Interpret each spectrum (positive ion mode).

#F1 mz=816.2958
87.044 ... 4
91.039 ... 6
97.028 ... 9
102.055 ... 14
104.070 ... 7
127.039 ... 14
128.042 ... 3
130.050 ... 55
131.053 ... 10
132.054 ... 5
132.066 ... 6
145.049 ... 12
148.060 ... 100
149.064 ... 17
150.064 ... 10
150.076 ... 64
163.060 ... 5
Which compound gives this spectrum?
Low-mass fragments fit 150.076 C5H12NO4+, 148.060 C5H10NO4+, 145.049 C6H9O4+, 132.066 C5H10NO3+, 130.050 C5H8NO3+, 127.039 C6H7O3+, 104.070 C4H10NO2+, 102.055 C4H8NO2+, 97.028 C5H5O2+, 91.039 C3H7O3+. Eluted at 0.8 min.

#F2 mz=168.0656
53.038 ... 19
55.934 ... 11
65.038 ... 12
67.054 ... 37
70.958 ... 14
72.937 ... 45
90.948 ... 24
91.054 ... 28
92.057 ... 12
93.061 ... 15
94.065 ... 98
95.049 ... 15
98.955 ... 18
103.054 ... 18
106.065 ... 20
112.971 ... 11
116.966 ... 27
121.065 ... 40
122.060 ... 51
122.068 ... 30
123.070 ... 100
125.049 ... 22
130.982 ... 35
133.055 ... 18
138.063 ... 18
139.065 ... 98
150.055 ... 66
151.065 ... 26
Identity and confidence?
C8H10NO3+; most likely C8H9NO3 as [M+H]+. No structure assigned. Some main peaks are unassigned, so the spectrum may be mixed. Eluted at 0.9 min.

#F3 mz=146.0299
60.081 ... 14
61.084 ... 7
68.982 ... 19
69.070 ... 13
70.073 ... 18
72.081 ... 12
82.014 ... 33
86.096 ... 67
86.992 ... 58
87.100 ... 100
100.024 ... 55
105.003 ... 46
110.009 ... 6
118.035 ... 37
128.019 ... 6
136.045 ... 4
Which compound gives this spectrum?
Mass differences fit CO to 118.035, CH2O2 to 100.024, CH2O2 + H2O to 82.014. Eluted at 0.7 min.

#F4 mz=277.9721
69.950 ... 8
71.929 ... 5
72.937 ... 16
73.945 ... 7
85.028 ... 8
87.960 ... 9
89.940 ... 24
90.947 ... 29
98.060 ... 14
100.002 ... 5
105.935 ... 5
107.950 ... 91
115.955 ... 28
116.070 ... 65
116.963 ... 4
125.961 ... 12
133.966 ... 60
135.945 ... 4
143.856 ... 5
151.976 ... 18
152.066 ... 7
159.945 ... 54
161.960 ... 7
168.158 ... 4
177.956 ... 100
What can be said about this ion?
Likely inorganic or metal-containing ion. (p = 0.80). Eluted at 0.9 min.

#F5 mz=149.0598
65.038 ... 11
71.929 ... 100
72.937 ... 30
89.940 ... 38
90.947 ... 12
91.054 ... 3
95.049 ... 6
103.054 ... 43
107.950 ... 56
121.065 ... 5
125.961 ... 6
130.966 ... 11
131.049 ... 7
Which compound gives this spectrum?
Ion formula probably C9H9O2+. Some main peaks are unassigned, so the spectrum may be mixed. Eluted at 0.9 min.

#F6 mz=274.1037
70.029 ... 9 C3H4NO+
70.065 ... 12 C4H8N+
76.039 ... 6 C2H6NO2+
84.044 ... 28 C4H6NO+
91.054 ... 8 C7H7+
99.055 ... 33 C4H7N2O+
107.049 ... 11 C7H7O+
107.060 ... 6 C6H7N2+
119.049 ... 6 C8H7O+
121.065 ... 11 C8H9O+
123.044 ... 13 C7H7O2+
123.054 ... 8 C6H7N2O+
125.071 ... 76 C6H9N2O+
129.955 ... 11
135.044 ... 10 C8H7O2+
135.055 ... 9 C7H7N2O+
137.023 ... 10 C7H5O3+
145.061 ... 6 C5H9N2O3+
147.045 ... 6 C9H7O2+
153.066 ... 21 C7H9N2O2+
155.085 ... 6
165.070 ... 6
169.061 ... 100 C7H9N2O3+
171.077 ... 51 C7H11N2O3+
181.061 ... 9 C8H9N2O3+ loss of C2H7NO3
183.080 ... 14
199.072 ... 25 C8H11N2O4+ loss of C2H5NO2
211.076 ... 11
Annotation?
Ion formula probably C10H16N3O6+. (p = 0.86). Eluted at 0.9 min.

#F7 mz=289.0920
57.033 ... 6 C3H5O+
69.033 ... 15 C4H5O+
71.013 ... 3
71.049 ... 13 C4H7O+
81.033 ... 27 C5H5O+
85.028 ... 12 C4H5O2+
97.028 ... 12 C5H5O2+
98.984 ... 100
99.044 ... 17 C5H7O2+
109.028 ... 36 C6H5O2+
113.017 ... 9
123.044 ... 4
127.015 ... 7
127.039 ... 59 C6H7O3+
138.996 ... 6
139.032 ... 6
140.069 ... 4
157.006 ... 7
183.022 ... 3
185.038 ... 5
Best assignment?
Ion formula probably C12H17O8+. (p = 0.58). Eluted at 0.9 min.

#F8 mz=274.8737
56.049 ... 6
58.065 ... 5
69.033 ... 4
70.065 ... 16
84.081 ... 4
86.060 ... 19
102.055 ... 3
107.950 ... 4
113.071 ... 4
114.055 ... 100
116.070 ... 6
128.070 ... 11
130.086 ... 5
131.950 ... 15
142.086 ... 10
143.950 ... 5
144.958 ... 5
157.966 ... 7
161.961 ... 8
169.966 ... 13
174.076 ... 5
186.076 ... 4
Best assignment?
Low-mass fragments fit 70.065 C4H8N+, 58.065 C3H8N+, 56.049 C3H6N+. Possible markers: 70.065 (proline immonium). Eluted at 0.8 min.

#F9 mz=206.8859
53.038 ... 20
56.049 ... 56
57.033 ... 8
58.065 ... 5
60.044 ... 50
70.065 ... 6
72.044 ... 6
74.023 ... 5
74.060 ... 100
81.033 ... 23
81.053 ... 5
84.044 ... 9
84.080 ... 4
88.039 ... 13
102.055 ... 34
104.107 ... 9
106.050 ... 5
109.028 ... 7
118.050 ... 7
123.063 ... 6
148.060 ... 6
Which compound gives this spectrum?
No confident match or formula. Eluted at 0.8 min.

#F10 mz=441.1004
69.033 ... 13 C4H5O+
73.028 ... 3
81.033 ... 4 C5H5O+
85.028 ... 78 C4H5O2+
91.039 ... 7 C3H7O3+
97.028 ... 31 C5H5O2+
98.984 ... 100 H4O4P+
99.044 ... 6 C5H7O2+
109.028 ... 8 C6H5O2+
127.039 ... 34 C6H7O3+
145.050 ... 14 C6H9O4+
What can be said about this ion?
C12H26O15P+; most likely C12H25O15P as [M+H]+. No structure assigned. (p = 0.86). Eluted at 0.8 min.

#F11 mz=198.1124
68.049 ... 3
79.054 ... 6 C6H7+
80.049 ... 16 C5H6N+
82.065 ... 100 C5H8N+
84.044 ... 10 C4H6NO+
95.049 ... 5 C6H7O+
96.080 ... 12 C6H10N+
106.065 ... 12 C7H8N+ loss of C3H8O3
108.044 ... 5 C6H6NO+ loss of C4H10O2
109.052 ... 7
110.060 ... 20 C6H8NO+ loss of C4H8O2
123.044 ... 8 C7H7O2+ loss of C3H9NO
124.075 ... 41 C7H10NO+ loss of C3H6O2
128.107 ... 6 C7H14NO+ loss of C3H2O2
152.070 ... 14 C8H10NO2+ loss of C2H6O
Annotation?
C10H16NO3+; most likely C10H15NO3 as [M+H]+. No structure assigned. (p = 0.85). Eluted at 0.9 min.

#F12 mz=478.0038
74.060 ... 7 C3H8NO+
91.054 ... 3
116.070 ... 25 C5H10NO2+
117.074 ... 9
120.065 ... 7 C4H10NO3+
137.060 ... 100 C8H9O2+
138.063 ... 49
154.086 ... 19 C8H12NO2+
155.090 ... 10
162.076 ... 30 C6H12NO4+
163.079 ... 12
227.016 ... 6 C13H7O2S+
Annotation?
Ion formula probably C19H19Cl3NO5S+. (p = 0.55). Eluted at 1.0 min.

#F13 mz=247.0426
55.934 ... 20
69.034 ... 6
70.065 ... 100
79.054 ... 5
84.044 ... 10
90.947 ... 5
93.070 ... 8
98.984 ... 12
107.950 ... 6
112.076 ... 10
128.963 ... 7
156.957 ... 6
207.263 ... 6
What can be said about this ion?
Low-mass fragments fit 93.070 C7H9+, 84.044 C4H6NO+, 79.054 C6H7+, 69.034 C4H5O+. Eluted at 0.9 min.

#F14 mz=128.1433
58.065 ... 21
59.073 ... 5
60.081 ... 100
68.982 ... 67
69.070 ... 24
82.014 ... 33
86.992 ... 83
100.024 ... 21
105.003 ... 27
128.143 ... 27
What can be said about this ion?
[M]+ of C8H18N; best candidate, uncertain: trimethyl(pent-4-enyl)azanium, C=CCCC[N+](C)(C)C. Some main peaks are unassigned, so the spectrum may be mixed. Eluted at 0.7 min.

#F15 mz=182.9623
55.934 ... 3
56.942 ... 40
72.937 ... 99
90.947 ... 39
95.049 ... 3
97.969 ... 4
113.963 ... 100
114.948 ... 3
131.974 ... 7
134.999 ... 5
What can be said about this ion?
Likely inorganic or metal-containing ion. (p = 0.80). Eluted at 0.7 min.

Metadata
Source: Piper
MS platform: Orbitrap ID-X
Preparation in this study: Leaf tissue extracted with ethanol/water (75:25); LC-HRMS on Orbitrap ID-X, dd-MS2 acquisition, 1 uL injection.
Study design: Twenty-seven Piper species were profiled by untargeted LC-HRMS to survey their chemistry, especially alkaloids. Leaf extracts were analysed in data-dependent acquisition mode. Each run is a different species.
Extract: ethanol/water 75:25
Material: leaf
Method: LC-HRMS Orbitrap ID-X, dd-MS2, 1 uL injection
Dataset: Piper Plants LC-HRMS Screening
